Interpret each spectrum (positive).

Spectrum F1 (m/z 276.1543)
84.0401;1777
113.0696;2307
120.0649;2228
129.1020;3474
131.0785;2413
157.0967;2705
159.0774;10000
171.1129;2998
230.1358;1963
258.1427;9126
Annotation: Formula candidates: C11H22N3O5+, score 0.82. The first would be C11H21N3O5 as [M+H]+. If C11H22N3O5+: fragment formulas: 258.1427 C11H20N3O4+, 171.1129 C8H15N2O2+, 159.0774 C6H11N2O3+, 157.0967 C7H13N2O2+, 129.1020 C6H13N2O+, 120.0649 C4H10NO3+, 113.0696 C5H9N2O+. Neutral losses: H2O to 258.1427. It comes off at 0.8 min.

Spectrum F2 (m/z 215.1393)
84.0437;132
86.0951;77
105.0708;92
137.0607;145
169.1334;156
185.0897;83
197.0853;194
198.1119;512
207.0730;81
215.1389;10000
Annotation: C10H19N2O3+; most likely C10H18N2O3 as [M+H]+. No structure assigned. Confidence 0.80. It comes off at 0.8 min.
Fragment ions: m/z 215.1389 C10H19N2O3+ (precursor); m/z 198.1119 C10H16NO3+; m/z 169.1334 C9H17N2O+; m/z 137.0607 C8H9O2+; m/z 105.0708 C8H9+; m/z 86.0951 C5H12N+; m/z 84.0437 C4H6NO+

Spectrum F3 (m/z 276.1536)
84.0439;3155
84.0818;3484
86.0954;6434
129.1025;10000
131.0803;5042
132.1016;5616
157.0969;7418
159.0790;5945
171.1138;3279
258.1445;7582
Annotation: Formula candidates: C11H22N3O5+, score 0.75. The first would be C11H21N3O5 as [M+H]+. If C11H22N3O5+: assigned ions: 258.1445 C11H20N3O4+, 171.1138 C8H15N2O2+, 157.0969 C7H13N2O2+, 132.1016 C6H14NO2+, 131.0803 C5H11N2O2+, 129.1025 C6H13N2O+, 86.0954 C5H12N+, 84.0818 C5H10N+, 84.0439 C4H6NO+. Neutral losses: H2O to 258.1445. It comes off at 0.8 min.

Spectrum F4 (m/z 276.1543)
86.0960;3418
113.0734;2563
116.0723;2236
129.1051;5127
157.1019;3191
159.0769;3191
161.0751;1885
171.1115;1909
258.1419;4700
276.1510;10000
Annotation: Small ions: 157.1019 C12H13+, 116.0723 C5H10NO2+, 86.0960 C5H12N+. Possible markers: 86.0960 (leucine or isoleucine immonium). It comes off at 0.8 min.

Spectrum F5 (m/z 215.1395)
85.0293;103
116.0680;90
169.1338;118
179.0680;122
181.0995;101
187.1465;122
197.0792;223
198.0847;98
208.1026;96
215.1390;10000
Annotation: Tentative composition C10H19N2O3+. This scan alone may not settle the call. It comes off at 0.8 min.

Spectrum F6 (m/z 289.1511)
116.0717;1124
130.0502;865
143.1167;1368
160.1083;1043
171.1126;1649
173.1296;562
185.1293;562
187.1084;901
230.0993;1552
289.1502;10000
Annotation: C11H21N4O5+; most likely C11H20N4O5 as [M+H]+. No structure assigned. Likely class: Carboxylic acids and derivatives. This scan alone may not settle the call. Confidence 0.91. It comes off at 0.9 min.
Fragment ions: m/z 289.1502 C11H21N4O5+ (precursor); m/z 187.1084 C8H15N2O3+; m/z 185.1293 C9H17N2O2+; m/z 173.1296 C8H17N2O2+; m/z 171.1126 C8H15N2O2+; m/z 160.1083 C6H14N3O2+; m/z 143.1167 C7H15N2O+; m/z 130.0502 C5H8NO3+; m/z 116.0717 C5H10NO2+

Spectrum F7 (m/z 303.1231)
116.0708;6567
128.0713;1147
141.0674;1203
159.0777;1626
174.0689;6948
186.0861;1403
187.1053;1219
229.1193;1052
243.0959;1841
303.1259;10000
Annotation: Small ions: 116.0708 C5H10NO2+. It comes off at 0.9 min.

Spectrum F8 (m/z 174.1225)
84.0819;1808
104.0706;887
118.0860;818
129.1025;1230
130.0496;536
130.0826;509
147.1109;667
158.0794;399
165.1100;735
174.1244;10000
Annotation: C7H16N3O2+; most likely C7H15N3O2 as [M+H]+. No structure assigned. This scan alone may not settle the call. Confidence 0.73. It comes off at 0.8 min.
Fragment ions: m/z 174.1244 C7H16N3O2+ (precursor); m/z 129.1025 C6H13N2O+; m/z 118.0860 C5H12NO2+; m/z 104.0706 C4H10NO2+; m/z 84.0819 C5H10N+

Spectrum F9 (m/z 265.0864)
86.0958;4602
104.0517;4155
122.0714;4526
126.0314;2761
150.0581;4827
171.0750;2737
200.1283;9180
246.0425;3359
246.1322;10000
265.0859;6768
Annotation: Small ions: 86.0958 C5H12N+. Possible markers: 86.0958 (leucine or isoleucine immonium). It comes off at 0.8 min.

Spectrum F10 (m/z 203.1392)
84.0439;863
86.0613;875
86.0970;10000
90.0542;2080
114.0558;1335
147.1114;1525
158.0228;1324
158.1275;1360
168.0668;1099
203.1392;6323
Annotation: C9H19N2O3+; most likely C9H18N2O3 as [M+H]+. No structure assigned. Likely class: Carboxylic acids and derivatives. Confidence 0.81. It comes off at 0.8 min.
Fragment ions: m/z 203.1392 C9H19N2O3+ (precursor); m/z 147.1114 C6H15N2O2+; m/z 114.0558 C5H8NO2+; m/z 90.0542 C3H8NO2+; m/z 86.0970 C5H12N+; m/z 86.0613 C4H8NO+; m/z 84.0439 C4H6NO+

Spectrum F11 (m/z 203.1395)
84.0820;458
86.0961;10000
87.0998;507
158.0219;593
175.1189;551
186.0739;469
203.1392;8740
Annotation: C9H19N2O3+; most likely C9H18N2O3 as [M+H]+. No structure assigned. This scan alone may not settle the call. Confidence 0.85. It comes off at 0.9 min.
Fragment ions: m/z 203.1392 C9H19N2O3+ (precursor); m/z 86.0961 C5H12N+; m/z 84.0820 C5H10N+
Candidates for C9H18N2O3 [M+H]+, with the chance of each: 12% Leu-ala, CC(C)CC(N)C(=O)NC(C)C(=O)O; 5% Ala-Ile, CCC(C)C(NC(=O)C(C)N)C(=O)O; 83% none of these

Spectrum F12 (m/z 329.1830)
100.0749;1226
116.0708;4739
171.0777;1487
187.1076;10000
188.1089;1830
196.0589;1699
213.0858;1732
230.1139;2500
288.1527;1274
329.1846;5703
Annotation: Small ions: 116.0708 C5H10NO2+. It comes off at 0.9 min.

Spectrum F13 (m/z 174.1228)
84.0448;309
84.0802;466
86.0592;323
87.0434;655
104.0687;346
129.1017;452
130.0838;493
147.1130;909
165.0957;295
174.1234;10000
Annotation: Tentative composition C7H16N3O2+. This scan alone may not settle the call. Confidence 0.62. It comes off at 0.9 min.
Fragment ions: m/z 174.1234 C7H16N3O2+ (precursor); m/z 147.1130 C6H15N2O2+; m/z 129.1017 C6H13N2O+; m/z 87.0434 C4H7O2+; m/z 86.0592 C4H8NO+; m/z 84.0802 C5H10N+; m/z 84.0448 C4H6NO+

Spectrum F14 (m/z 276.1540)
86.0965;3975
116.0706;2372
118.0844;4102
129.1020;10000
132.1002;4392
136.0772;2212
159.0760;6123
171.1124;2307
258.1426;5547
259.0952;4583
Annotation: Formula candidates: C11H22N3O5+, score 0.21. Neutral losses: H2O to 258.1426. Small ions: 116.0706 C5H10NO2+, 86.0965 C5H12N+. Possible markers: 86.0965 (leucine or isoleucine immonium). It comes off at 0.8 min.

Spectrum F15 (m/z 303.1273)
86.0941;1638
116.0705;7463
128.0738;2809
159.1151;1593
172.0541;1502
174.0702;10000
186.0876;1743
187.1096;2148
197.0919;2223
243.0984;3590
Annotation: Small ions: 116.0705 C5H10NO2+. It comes off at 0.8 min.

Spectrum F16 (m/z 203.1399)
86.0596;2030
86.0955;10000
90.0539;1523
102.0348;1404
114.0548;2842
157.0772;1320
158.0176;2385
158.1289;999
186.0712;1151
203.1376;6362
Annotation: C9H19N2O3+; most likely C9H18N2O3 as [M+H]+. No structure assigned. Likely class: Carboxylic acids and derivatives. Confidence 0.82. It comes off at 0.7 min.
Fragment ions: m/z 203.1376 C9H19N2O3+ (precursor); m/z 114.0548 C5H8NO2+; m/z 102.0348 C7H4N+; m/z 90.0539 C3H8NO2+; m/z 86.0955 C5H12N+; m/z 86.0596 C4H8NO+

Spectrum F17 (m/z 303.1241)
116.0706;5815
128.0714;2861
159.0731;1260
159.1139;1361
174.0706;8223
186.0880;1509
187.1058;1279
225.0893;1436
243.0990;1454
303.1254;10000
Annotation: Small ions: 116.0706 C5H10NO2+. It comes off at 0.8 min.

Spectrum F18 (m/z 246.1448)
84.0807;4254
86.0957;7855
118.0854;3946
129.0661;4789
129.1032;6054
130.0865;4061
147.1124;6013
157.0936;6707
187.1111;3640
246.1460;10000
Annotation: [M+H]+ of C10H19N3O4; a weak lead is Asparaginyl-Isoleucine, CCC(C)C(NC(=O)C(N)CC(N)=O)C(=O)O or something close to it. Likely class: Carboxylic acids and derivatives. This scan alone may not settle the call. Confidence 0.69. It comes off at 0.9 min.
Fragment ions: m/z 246.1460 C10H20N3O4+ (precursor); m/z 147.1124 C6H15N2O2+; m/z 130.0865 C6H12NO2+; m/z 129.1032 C6H13N2O+; m/z 129.0661 C5H9N2O2+; m/z 118.0854 C5H12NO2+; m/z 86.0957 C5H12N+; m/z 84.0807 C5H10N+
Candidates for C10H19N3O4 [M+H]+, with the chance of each: 36% Asparaginyl-Isoleucine, CCC(C)C(NC(=O)C(N)CC(N)=O)C(=O)O; 3% Asn-Leu, CC(C)CC(NC(=O)C(N)CC(N)=O)C(=O)O; 61% none of these

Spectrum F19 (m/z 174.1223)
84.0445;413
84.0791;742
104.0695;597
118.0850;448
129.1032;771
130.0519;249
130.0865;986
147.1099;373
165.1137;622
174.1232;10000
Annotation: Tentative composition C7H16N3O2+. This scan alone may not settle the call. It comes off at 0.9 min.

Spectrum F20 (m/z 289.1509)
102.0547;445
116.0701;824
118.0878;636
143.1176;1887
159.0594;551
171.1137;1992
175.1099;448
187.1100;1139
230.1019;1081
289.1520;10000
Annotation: C11H21N4O5+; most likely C11H20N4O5 as [M+H]+. No structure assigned. Likely class: Carboxylic acids and derivatives. This scan alone may not settle the call. Confidence 0.91. It comes off at 0.8 min.
Fragment ions: m/z 289.1520 C11H21N4O5+ (precursor); m/z 230.1019 C10H16NO5+; m/z 187.1100 C8H15N2O3+; m/z 175.1099 C7H15N2O3+; m/z 171.1137 C8H15N2O2+; m/z 143.1176 C7H15N2O+; m/z 118.0878 C5H12NO2+; m/z 116.0701 C5H10NO2+; m/z 102.0547 C4H8NO2+

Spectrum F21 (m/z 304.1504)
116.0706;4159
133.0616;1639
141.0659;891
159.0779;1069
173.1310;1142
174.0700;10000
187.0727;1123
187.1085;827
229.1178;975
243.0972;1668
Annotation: C12H22N3O6+; most likely C12H21N3O6 as [M+H]+. No structure assigned. It comes off at 0.9 min.

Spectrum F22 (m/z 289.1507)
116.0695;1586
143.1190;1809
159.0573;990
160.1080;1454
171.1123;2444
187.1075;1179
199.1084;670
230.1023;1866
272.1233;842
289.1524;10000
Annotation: C11H21N4O5+; most likely C11H20N4O5 as [M+H]+. No structure assigned. Likely class: Carboxylic acids and derivatives. This scan alone may not settle the call. Confidence 0.91. It comes off at 0.8 min.
Fragment ions: m/z 289.1524 C11H21N4O5+ (precursor); m/z 272.1233 C11H18N3O5+; m/z 230.1023 C10H16NO5+; m/z 199.1084 C9H15N2O3+; m/z 187.1075 C8H15N2O3+; m/z 171.1123 C8H15N2O2+; m/z 160.1080 C6H14N3O2+; m/z 159.0573 C9H7N2O+; m/z 143.1190 C7H15N2O+

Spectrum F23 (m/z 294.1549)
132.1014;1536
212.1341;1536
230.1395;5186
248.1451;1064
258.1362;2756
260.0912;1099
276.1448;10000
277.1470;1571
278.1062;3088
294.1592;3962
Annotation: C12H24NO7+; most likely C12H23NO7 as [M+H]+. No structure assigned. Confidence 0.80. It comes off at 0.9 min.
Fragment ions: m/z 276.1448 C12H22NO6+; m/z 258.1362 C12H20NO5+; m/z 230.1395 C11H20NO4+; m/z 132.1014 C6H14NO2+

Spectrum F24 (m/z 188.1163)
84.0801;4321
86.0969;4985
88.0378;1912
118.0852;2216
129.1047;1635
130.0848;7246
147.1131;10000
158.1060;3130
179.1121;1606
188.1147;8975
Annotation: Neutral losses: CH2O to 158.1060. Small ions: 118.0852 C5H12NO2+, 86.0969 C5H12N+, 84.0801 C5H10N+. Possible markers: 86.0969 (leucine or isoleucine immonium), 84.0801 (lysine or pipecolate immonium). It comes off at 0.8 min.

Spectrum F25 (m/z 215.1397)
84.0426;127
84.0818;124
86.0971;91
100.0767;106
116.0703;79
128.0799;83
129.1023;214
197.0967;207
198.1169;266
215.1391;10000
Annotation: The ion is C10H19N2O3+. This scan alone may not settle the call. It comes off at 0.8 min.

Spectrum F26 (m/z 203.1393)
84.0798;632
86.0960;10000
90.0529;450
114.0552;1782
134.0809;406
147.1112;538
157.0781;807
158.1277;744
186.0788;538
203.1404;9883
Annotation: C9H19N2O3+; most likely C9H18N2O3 as [M+H]+. No structure assigned. Confidence 0.84. It comes off at 0.9 min.
Fragment ions: m/z 203.1404 C9H19N2O3+ (precursor); m/z 134.0809 C5H12NO3+; m/z 114.0552 C5H8NO2+; m/z 86.0960 C5H12N+; m/z 84.0798 C5H10N+
Candidates for C9H18N2O3 [M+H]+, with the chance of each: 10% Leu-ala, CC(C)CC(N)C(=O)NC(C)C(=O)O; 5% Ala-Ile, CCC(C)C(NC(=O)C(C)N)C(=O)O; 85% none of these

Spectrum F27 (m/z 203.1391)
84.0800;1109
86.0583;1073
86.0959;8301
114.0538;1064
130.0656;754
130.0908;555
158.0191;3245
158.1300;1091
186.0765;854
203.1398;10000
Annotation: Tentative composition C9H19N2O3+. Confidence 0.60. It comes off at 0.9 min.
Fragment ions: m/z 203.1398 C9H19N2O3+ (precursor); m/z 114.0538 C5H8NO2+; m/z 86.0959 C5H12N+; m/z 84.0800 C5H10N+

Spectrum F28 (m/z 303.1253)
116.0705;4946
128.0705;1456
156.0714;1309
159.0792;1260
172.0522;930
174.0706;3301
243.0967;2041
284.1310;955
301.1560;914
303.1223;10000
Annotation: Small ions: 116.0705 C5H10NO2+. It comes off at 0.8 min.

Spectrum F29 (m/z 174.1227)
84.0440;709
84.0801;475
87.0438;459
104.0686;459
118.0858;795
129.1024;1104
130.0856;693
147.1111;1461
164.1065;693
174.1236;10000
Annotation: Tentative composition C7H16N3O2+. This scan alone may not settle the call. Confidence 0.71. It comes off at 0.8 min.
Fragment ions: m/z 174.1236 C7H16N3O2+ (precursor); m/z 130.0856 C6H12NO2+; m/z 129.1024 C6H13N2O+; m/z 118.0858 C5H12NO2+; m/z 87.0438 C4H7O2+; m/z 84.0801 C5H10N+; m/z 84.0440 C4H6NO+

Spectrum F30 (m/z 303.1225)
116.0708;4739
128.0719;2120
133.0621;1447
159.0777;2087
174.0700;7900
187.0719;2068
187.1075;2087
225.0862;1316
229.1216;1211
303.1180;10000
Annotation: Neutral losses: C2H2O3 to 229.1216. Small ions: 116.0708 C5H10NO2+. It comes off at 0.9 min.

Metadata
Organism: Mus musculus
MS platform: maXis
Antibiotics: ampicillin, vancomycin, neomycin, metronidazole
Treatment: high-fat diet
Time: 11 months
Method: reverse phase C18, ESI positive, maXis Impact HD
Health: NASH, obesity, HCC, ABX
Strain: C57Bl/6
Extract: ethanol-water (9:1)
Material: feces
Study: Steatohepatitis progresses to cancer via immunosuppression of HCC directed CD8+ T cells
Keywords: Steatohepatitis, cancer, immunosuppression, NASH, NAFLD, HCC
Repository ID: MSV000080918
